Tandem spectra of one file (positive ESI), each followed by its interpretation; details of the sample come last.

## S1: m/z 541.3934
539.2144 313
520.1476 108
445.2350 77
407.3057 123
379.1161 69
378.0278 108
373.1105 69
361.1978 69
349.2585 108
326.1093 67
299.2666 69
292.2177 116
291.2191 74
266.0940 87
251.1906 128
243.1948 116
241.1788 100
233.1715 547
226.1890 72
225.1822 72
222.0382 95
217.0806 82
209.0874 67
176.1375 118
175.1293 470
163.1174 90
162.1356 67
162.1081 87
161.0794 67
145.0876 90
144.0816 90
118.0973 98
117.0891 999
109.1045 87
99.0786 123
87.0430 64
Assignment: Composition C27H57O10+; not identified further. Some main peaks are unassigned, so the spectrum may be mixed. Observed at 4.7 min.

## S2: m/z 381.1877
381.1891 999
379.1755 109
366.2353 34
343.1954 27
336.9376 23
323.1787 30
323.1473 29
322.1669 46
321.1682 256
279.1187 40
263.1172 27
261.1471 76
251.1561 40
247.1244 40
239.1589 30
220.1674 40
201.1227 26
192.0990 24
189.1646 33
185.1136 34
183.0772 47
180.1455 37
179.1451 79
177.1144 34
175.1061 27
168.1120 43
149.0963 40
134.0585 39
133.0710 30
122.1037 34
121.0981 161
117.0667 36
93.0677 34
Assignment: Best ion formula, uncertain: C18H30NaO7+. (p = 0.60). Observed at 4.7 min.
Assigned peaks: 149.0963 C10H13O+; 185.1136 C8H18NaO3+; 189.1646 C14H21+; 279.1187 C13H20NaO5+; 381.1891 precursor

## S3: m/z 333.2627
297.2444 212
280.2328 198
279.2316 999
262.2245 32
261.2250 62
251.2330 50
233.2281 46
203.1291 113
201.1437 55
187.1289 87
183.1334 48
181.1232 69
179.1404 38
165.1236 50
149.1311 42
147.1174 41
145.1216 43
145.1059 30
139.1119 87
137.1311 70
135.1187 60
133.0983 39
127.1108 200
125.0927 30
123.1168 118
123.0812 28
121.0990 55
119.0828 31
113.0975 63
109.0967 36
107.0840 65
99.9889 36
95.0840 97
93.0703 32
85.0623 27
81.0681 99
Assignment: Likely formula C18H36O5 ([M+H]+, ion C18H37O5+). This scan alone may not settle the call. (p = 0.74). Observed at 4.7 min.
Assigned peaks: 123.1168 C9H15+; 127.1108 C8H15O+; 139.1119 C9H15O+; 145.1216 C8H17O2+; 147.1174 C11H15+; 279.2316 C18H31O2+ (3 H2O lost)

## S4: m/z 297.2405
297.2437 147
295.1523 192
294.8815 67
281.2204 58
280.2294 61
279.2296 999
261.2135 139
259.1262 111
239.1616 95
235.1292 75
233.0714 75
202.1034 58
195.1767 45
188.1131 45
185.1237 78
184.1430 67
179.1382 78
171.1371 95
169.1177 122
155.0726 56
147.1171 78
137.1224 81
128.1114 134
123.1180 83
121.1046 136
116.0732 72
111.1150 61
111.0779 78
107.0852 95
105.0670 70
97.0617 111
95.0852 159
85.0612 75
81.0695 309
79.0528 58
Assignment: Composition C18H33O3+; not identified further. This scan alone may not settle the call. (p = 0.93). Observed at 4.7 min.
Assigned peaks: 81.0695 C6H9+; 95.0852 C7H11+; 107.0852 C8H11+; 147.1171 C11H15+; 171.1371 C10H19O2+; 279.2296 C18H31O2+ (H2O lost); 297.2437 precursor

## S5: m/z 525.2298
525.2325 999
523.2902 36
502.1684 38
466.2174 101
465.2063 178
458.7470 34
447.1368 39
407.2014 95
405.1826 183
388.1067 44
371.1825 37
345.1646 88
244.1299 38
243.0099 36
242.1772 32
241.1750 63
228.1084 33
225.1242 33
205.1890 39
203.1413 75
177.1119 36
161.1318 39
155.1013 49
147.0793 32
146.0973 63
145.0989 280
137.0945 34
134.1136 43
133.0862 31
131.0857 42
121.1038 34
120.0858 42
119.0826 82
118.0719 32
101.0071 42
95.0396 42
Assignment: Best ion formula, uncertain: C24H38NaO11+. (p = 0.84). Observed at 4.8 min.
Assigned peaks: 131.0857 C10H11+; 147.0793 C10H11O+; 161.1318 C12H17+; 203.1413 C12H20NaO+; 225.1242 C14H18NaO+; 243.0099 C7H8NaO8+; 345.1646 C18H26NaO5+; 407.2014 C20H32NaO7+; 465.2063 C22H34NaO9+ (C2H4O2 lost); 525.2325 precursor

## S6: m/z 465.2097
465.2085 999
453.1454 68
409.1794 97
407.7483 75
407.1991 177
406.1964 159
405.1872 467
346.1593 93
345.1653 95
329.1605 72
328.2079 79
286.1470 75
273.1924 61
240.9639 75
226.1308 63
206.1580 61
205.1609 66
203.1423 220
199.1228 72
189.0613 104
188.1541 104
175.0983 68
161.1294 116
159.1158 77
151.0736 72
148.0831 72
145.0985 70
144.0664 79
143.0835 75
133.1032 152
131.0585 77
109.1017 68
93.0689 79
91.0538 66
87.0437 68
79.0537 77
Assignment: Best ion formula, uncertain: C22H34NaO9+. (p = 0.82). Observed at 4.8 min.
Assigned peaks: 79.0537 C6H7+; 87.0437 C4H7O2+; 91.0538 C7H7+; 93.0689 C7H9+; 109.1017 C8H13+; 151.0736 C7H12NaO2+; 159.1158 C12H15+; 203.1423 C14H19O+; 329.1605 C16H25O7+; 345.1653 C18H26NaO5+; 405.1872 C20H30NaO7+ (C2H4O2 lost); 465.2085 precursor

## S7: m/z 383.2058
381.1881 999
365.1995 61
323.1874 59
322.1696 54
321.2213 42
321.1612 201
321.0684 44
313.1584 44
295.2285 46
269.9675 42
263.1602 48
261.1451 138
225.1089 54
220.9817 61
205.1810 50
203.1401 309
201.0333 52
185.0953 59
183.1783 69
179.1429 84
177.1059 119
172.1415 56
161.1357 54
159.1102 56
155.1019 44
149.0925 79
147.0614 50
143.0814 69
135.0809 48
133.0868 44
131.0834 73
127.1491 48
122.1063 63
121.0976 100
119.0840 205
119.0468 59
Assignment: Best ion formula, uncertain: C20H31O7+. Observed at 4.8 min.

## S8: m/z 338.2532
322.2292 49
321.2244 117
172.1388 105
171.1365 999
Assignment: Composition C16H36NO6+; not identified further. Another ion of the same compound would help confirm this. Observed at 4.8 min.

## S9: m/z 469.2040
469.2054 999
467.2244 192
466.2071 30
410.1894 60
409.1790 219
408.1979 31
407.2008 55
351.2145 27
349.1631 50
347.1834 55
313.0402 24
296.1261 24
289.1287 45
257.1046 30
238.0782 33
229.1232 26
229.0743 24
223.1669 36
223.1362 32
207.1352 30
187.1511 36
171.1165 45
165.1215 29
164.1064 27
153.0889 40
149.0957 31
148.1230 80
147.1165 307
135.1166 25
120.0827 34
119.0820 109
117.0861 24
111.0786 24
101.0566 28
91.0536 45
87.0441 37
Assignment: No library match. No formula scored well. By mass alone: 171.1165 C13H15+, 147.1165 C11H15+, 135.1166 C10H15+, 91.0536 C7H7+, 87.0441 C4H7O2+. Observed at 4.8 min.

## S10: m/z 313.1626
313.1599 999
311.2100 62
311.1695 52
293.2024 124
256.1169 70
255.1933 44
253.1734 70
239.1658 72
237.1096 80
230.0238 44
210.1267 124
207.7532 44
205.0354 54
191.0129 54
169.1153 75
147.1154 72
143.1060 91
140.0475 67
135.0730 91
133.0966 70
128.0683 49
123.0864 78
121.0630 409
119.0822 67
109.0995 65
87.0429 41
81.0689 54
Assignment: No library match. No formula scored well. By mass alone: 133.0966 C5H13N2O2+, 87.0429 C4H7O2+, 81.0689 C6H9+. Observed at 4.8 min.

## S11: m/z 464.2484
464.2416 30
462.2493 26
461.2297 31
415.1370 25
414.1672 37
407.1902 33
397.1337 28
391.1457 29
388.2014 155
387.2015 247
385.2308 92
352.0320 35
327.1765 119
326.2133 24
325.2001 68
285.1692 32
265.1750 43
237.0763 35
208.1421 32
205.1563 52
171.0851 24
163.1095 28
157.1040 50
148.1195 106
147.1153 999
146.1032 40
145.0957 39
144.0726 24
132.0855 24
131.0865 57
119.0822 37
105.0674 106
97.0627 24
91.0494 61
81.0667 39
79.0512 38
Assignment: Best ion formula, uncertain: C21H38NO10+. This scan alone may not settle the call. Observed at 4.8 min.

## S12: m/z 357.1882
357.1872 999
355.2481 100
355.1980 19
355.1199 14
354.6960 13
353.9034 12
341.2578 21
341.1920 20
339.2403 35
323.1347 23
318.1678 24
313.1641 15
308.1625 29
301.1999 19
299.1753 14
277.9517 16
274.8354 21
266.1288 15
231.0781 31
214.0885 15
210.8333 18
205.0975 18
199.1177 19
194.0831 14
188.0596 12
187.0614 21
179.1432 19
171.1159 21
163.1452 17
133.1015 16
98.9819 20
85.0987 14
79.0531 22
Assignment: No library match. No formula scored well. By mass alone: 171.1159 C13H15+, 133.1015 C10H13+. Observed at 4.8 min.

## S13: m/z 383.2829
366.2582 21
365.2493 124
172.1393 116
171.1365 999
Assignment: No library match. Tentative formulas, best first: C20H39N4OS+ 0.55. Top candidate: [M+H]+ of C20H38N4OS. Observed at 4.8 min.

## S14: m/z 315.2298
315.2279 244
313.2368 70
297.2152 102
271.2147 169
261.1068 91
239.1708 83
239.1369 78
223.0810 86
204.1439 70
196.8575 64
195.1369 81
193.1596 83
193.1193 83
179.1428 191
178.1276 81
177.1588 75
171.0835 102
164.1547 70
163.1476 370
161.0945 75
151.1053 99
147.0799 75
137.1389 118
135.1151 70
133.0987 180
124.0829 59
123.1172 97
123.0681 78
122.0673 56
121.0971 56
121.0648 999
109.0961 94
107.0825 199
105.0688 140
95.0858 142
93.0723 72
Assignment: Likely formula C21H30O2 ([M+H]+, ion C21H31O2+). This scan alone may not settle the call. (p = 0.75). Observed at 4.8 min.
Chance of each structure for C21H30O2 [M+H]+: CCC1(O)CCC2C3CCC4=CC(=O)C=CC4(C)C3CCC21C, p=11%; CC1CC2C3CCC4=CC(=O)C=CC4(C)C3CCC2(C)C1(C)O, p=6%; CC1CC2(C)C(CCC2(C)O)C2CCC3=CC(=O)C=CC3(C)C12, p=5%; 17beta-Hydroxy-7alpha,17-dimethylandrosta-1,4-dien-3-one, CC1CC2=CC(=O)C=CC2(C)C2CCC3(C)C(CCC3(C)O)C12, p=4%; something else, p=74%
Assigned peaks: 95.0858 C7H11+; 105.0688 C8H9+; 121.0648 C8H9O+; 123.1172 C9H15+; 147.0799 C10H11O+; 163.1476 C12H19+; 179.1428 C12H19O+; 195.1369 C12H19O2+; 315.2279 precursor

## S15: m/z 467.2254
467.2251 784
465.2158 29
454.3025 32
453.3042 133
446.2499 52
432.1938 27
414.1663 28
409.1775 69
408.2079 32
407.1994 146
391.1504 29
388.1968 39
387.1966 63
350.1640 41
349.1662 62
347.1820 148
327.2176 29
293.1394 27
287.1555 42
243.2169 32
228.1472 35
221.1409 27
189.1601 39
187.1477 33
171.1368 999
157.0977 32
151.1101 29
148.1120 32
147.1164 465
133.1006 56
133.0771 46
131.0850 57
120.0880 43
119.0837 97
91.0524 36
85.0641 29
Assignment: Best ion formula, uncertain: C22H36NaO9+. This scan alone may not settle the call. (p = 0.76). Observed at 4.9 min.
Assigned peaks: 131.0850 C10H11+; 133.1006 C10H13+; 147.1164 C11H15+; 171.1368 C10H19O2+; 347.1820 C18H28NaO5+; 387.1966 C17H32NaO8+ (C5H4O lost); 467.2251 precursor

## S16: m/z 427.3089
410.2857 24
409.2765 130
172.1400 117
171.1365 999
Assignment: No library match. Tentative formulas, best first: C22H43N4O2S+ 0.13; C25H39N4O2+ 0.12. Observed at 4.9 min.

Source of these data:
Species: Homo sapiens
Acquired on: maXis impact HD
Study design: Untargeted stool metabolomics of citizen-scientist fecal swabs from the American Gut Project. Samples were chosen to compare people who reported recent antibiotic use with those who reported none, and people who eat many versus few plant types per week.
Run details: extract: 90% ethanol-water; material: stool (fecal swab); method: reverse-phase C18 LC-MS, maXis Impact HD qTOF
Dataset: American Gut Phase 1 - Metabolomics
Accession: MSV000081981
